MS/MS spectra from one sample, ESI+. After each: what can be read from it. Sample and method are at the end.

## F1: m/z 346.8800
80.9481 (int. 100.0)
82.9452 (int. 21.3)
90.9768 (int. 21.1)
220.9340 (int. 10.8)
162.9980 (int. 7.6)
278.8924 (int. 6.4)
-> Reads as inorganic or metal-containing ion. It comes off at 7.5 min.

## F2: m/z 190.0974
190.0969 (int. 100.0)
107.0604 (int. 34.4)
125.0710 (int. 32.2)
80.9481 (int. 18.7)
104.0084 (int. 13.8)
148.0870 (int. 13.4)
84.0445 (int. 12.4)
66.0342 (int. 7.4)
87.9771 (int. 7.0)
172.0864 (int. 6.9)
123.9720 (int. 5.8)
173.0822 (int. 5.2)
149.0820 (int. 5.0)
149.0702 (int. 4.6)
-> Ion C10H12N3O+, likely [M+H]+ of C10H11N3O; structure open. It comes off at 7.5 min.
Candidates for C10H11N3O [M+H]+, with the chance of each: Cc1cc(C)n2c(=O)cc(C)nc2n1 (in silico): 0.19; something else: 0.81
Peaks: m/z 190.0969 precursor; m/z 172.0864 C10H10N3+ (H2O lost); m/z 149.0702 C8H9N2O+ (C2H3N lost); m/z 148.0870 C8H10N3+ (C2H2O lost); m/z 125.0710 C6H9N2O+ (C4H3N lost); m/z 107.0604 C6H7N2+ (C4H5NO lost); m/z 84.0445 C4H6NO+; m/z 66.0342 C4H4N+

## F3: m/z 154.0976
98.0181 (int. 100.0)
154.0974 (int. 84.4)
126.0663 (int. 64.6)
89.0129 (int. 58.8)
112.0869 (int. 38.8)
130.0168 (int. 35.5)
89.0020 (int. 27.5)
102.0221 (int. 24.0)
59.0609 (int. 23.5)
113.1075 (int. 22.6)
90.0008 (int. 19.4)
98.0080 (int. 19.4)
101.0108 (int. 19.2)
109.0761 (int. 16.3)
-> Ion C7H12N3O+, likely [M+H]+ of C7H11N3O; structure open. It comes off at 7.5 min.

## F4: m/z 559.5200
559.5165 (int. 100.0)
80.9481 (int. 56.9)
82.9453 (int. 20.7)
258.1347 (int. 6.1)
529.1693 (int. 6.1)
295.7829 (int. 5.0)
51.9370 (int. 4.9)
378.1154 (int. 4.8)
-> Reads as inorganic or metal-containing ion. A better scan would help confirm this. It comes off at 7.6 min.

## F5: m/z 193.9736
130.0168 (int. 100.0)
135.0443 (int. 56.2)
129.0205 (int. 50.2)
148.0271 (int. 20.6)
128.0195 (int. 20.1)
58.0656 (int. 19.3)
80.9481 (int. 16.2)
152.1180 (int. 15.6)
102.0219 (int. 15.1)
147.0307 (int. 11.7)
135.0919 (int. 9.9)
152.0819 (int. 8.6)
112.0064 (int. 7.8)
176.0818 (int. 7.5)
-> No confident match or formula. It comes off at 7.5 min.

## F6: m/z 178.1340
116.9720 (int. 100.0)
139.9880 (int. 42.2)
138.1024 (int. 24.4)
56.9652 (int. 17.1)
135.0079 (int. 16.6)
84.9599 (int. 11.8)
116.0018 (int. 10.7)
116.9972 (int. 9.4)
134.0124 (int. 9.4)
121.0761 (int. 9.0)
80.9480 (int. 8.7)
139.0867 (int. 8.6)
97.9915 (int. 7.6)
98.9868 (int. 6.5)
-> Ion formula probably C10H16N3+. Some main peaks are unassigned, so the spectrum may be mixed. It comes off at 7.6 min.

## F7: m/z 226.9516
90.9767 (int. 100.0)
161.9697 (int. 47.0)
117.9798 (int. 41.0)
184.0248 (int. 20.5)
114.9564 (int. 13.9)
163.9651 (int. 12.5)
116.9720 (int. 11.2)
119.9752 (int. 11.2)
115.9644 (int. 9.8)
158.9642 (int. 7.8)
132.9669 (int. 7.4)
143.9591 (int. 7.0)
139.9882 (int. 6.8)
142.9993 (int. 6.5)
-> Reads as inorganic or metal-containing ion. It comes off at 7.5 min.

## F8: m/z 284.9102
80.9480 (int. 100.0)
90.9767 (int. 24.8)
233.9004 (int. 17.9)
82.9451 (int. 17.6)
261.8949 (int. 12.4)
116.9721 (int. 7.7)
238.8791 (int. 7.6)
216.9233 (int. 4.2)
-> Reads as inorganic or metal-containing ion. It comes off at 7.5 min.

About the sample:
Source given for the study: environmental samples
Mass spectrometer: Q Exactive
Preparation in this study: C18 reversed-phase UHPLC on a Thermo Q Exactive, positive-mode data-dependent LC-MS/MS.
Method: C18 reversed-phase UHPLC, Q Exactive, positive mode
Study: EMP 500 Metabolomics
Tags: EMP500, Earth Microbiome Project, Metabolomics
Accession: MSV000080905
